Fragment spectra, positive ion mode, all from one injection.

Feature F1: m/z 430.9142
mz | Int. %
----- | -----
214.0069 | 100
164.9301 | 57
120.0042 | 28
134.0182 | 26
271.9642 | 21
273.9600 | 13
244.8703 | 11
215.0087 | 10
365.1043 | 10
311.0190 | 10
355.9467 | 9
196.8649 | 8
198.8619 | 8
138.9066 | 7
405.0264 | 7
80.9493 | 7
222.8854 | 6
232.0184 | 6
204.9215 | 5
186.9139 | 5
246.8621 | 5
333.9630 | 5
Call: Probably not a sample metabolite as such: salt cluster ion, C6H6O12Na7+. A better scan would help confirm this. Confidence 0.83. Elutes at 14 s.

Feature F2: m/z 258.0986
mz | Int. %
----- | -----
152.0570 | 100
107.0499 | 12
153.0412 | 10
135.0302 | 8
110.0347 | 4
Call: Best ion formula, uncertain: C12H12N5O2+. Confidence 0.56. Elutes at 48 s.
Assigned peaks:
- 107.0499: C7H7O+
- 110.0347: C4H4N3O+
- 135.0302: C5H3N4O+
- 152.0570: C5H6N5O+
- 153.0412: C5H5N4O2+

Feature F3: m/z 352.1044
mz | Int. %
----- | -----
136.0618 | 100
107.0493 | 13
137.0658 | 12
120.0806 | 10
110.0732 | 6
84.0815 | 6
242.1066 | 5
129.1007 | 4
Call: By mass alone: 136.0618 C5H6N5+, 107.0493 C7H7O+, 84.0815 C5H10N+. Ranked ion formulas (unconfirmed): C17H14N5O4+ (score 0.33, explains 70%). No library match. Elutes at 189 s.

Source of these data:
Source given for the study: food metagenome
Instrument: maXis
Method: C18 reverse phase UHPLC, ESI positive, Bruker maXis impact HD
Material: Bamboo_shoots_cooked_fat_added_in_cooking
Setting: solid material, frozen
Food category: food_source_plant
Extract: ethanol-water (19:1)
Data set: GFOP - Food - Beverage - Data set 1
Accession: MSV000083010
